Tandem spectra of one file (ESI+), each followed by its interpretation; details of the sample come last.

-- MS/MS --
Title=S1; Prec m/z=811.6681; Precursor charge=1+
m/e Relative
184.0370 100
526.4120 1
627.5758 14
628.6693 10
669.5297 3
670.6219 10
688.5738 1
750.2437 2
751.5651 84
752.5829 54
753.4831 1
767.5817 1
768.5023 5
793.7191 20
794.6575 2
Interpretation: Tentative composition C47H92N2O6P+. A better scan would help confirm this. Retention time: 22.6 min.

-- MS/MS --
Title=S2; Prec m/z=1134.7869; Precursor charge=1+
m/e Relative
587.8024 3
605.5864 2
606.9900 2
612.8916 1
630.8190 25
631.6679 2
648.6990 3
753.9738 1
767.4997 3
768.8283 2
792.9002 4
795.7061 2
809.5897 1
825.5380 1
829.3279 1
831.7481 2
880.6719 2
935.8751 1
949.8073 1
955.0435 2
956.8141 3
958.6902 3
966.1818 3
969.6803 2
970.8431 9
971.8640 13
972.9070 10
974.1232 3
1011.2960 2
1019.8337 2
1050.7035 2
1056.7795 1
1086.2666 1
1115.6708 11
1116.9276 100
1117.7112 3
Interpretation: Tentative composition C60H112NO18+. A better scan would help confirm this. Retention time: 22.9 min.

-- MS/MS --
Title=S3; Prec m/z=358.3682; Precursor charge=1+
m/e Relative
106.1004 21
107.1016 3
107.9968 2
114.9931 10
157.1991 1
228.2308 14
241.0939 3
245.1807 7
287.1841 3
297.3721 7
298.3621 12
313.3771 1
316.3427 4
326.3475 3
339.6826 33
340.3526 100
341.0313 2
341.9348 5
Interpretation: Tentative composition C22H48NO2+. Retention time: 22.7 min.

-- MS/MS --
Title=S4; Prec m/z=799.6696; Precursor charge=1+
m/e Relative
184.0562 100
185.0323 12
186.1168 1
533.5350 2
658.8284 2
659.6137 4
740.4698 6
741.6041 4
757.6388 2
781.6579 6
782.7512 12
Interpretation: Ion formula C46H92N2O6P+; adduct and structure open. A better scan would help confirm this. Some main peaks are unassigned, so the spectrum may be mixed. Retention time: 22.8 min.

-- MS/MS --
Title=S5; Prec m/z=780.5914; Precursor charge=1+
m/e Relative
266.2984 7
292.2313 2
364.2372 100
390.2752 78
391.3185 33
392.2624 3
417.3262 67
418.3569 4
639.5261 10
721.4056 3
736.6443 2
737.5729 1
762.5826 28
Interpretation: Tentative composition C45H83NO7P+. A better scan would help confirm this. Retention time: 22.7 min.

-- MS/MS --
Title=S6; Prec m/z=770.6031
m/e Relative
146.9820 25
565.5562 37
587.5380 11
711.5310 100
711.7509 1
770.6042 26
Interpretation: C42H86NNaO7P+; most likely C42H86NO7P as [M+Na]+. No structure assigned. Retention time: 22.9 min.
Assigned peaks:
  146.9820: C2H5NaO4P+
  565.5562: C37H73O3+
  587.5380: C37H72NaO3+
  711.5310: C39H77NaO7P+ (C3H9N lost)
  770.6042: C42H86NNaO7P+ precursor

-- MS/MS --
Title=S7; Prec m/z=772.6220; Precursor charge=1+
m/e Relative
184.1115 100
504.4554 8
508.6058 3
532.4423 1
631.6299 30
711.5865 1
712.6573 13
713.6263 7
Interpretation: Probably PC O-36:2, C44H86NO7P, as [M+H]+. A better scan would help confirm this. Retention time: 22.9 min.
Assigned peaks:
  184.1115: C13H14N+
  504.4554: C29H63NO3P+

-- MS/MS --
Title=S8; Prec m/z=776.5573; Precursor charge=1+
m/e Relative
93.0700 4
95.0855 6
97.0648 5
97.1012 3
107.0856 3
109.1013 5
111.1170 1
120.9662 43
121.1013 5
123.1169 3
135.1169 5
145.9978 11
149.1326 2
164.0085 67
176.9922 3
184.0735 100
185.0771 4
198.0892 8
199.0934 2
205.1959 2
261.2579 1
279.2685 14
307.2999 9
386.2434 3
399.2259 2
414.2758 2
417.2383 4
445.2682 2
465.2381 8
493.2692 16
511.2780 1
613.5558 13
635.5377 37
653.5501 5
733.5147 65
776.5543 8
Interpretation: Tentative composition C43H80NNaO7P+. Retention time: 22.7 min.
Assigned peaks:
  93.0700: C7H9+
  95.0855: C7H11+
  97.0648: C6H9O+
  109.1013: C8H13+
  121.1013: C9H13+
  135.1169: C10H15+
  145.9978: C2H6NNaO3P+
  164.0085: C2H8NNaO4P+
  279.2685: C19H35O+
  307.2999: C21H39O+
  465.2381: C23H39NaO6P+
  493.2692: C25H43NaO6P+
  613.5558: C41H73O3+
  635.5377: C41H72NaO3+
  733.5147: C41H75NaO7P+ (C2H5N lost)
  776.5543: C43H80NNaO7P+ precursor

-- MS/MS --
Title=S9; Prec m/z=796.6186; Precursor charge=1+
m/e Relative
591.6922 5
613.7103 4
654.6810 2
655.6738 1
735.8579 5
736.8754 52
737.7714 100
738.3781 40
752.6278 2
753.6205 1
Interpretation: Tentative composition C44H88NNaO7P+. A better scan would help confirm this. Some main peaks are unassigned, so the spectrum may be mixed. Retention time: 23.0 min.

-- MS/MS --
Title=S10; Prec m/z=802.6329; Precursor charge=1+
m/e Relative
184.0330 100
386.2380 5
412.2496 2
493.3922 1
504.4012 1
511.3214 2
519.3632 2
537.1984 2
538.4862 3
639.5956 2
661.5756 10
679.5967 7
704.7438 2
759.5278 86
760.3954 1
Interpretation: Tentative composition C45H89NO8P+. Retention time: 22.7 min.

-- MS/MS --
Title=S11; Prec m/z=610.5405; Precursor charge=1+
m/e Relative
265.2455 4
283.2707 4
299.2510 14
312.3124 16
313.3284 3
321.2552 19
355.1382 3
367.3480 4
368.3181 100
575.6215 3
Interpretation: Tentative composition C37H72NO5+. A better scan would help confirm this. Retention time: 22.8 min.

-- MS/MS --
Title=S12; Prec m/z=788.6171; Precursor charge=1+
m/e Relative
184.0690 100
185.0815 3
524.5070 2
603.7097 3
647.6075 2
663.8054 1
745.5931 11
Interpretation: Ion formula C44H87NO8P+; adduct and structure open. Retention time: 22.7 min.

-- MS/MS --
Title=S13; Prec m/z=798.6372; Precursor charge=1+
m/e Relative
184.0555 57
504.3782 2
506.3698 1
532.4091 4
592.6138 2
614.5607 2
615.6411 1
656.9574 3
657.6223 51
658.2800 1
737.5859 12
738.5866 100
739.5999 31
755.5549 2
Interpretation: Tentative composition C46H89NO7P+. Retention time: 22.9 min.

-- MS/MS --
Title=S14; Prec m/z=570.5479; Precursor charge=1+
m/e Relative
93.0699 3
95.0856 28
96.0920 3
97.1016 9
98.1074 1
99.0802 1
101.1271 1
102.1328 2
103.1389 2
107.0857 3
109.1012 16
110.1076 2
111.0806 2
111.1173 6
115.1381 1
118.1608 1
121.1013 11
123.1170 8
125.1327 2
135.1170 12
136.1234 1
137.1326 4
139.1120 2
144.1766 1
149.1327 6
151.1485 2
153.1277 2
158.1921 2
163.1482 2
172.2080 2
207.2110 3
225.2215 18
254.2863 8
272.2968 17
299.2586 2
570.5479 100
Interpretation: Small ions: 163.1482 C12H19+, 153.1277 C10H17O+, 151.1485 C11H19+, 149.1327 C11H17+, 139.1120 C9H15O+, 137.1326 C10H17+, 135.1170 C10H15+, 125.1327 C9H17+, 123.1170 C9H15+, 121.1013 C9H13+, 111.1173 C8H15+, 111.0806 C7H11O+, 109.1012 C8H13+, 107.0857 C8H11+, 97.1016 C7H13+, 95.0856 C7H11+, 93.0699 C7H9+. Retention time: 22.8 min.

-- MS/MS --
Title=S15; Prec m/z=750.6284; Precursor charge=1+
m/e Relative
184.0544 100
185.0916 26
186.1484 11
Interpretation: Tentative composition C42H87NO7P+. The selected precursor is its M+2 isotope peak. Retention time: 23.0 min.

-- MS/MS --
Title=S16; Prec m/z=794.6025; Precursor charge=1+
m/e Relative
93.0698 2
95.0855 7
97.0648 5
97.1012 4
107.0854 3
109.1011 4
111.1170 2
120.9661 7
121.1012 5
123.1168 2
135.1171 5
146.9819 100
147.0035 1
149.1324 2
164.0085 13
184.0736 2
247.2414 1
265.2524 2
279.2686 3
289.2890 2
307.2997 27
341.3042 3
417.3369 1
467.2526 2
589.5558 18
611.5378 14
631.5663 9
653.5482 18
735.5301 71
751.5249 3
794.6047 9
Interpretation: A weak lead: PC O-36:2, C44H86NO7P, [M+Na]+. Retention time: 22.9 min.
Assigned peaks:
  95.0855: C7H11+
  97.0648: C6H9O+
  97.1012: C7H13+
  109.1011: C8H13+
  121.1012: C9H13+
  135.1171: C10H15+
  146.9819: C2H5NaO4P+
  164.0085: C2H8NNaO4P+
  307.2997: C21H39O+
  589.5558: C39H73O3+
  611.5378: C39H72NaO3+
  735.5301: C41H77NaO7P+ (C3H9N lost)
  794.6047: C44H86NNaO7P+ precursor

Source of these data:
Sample origin: Homo sapiens
MS platform: LTQ Orbitrap Velos
This injection: strain: HEK293T; material: cells; time: 48 h
Project: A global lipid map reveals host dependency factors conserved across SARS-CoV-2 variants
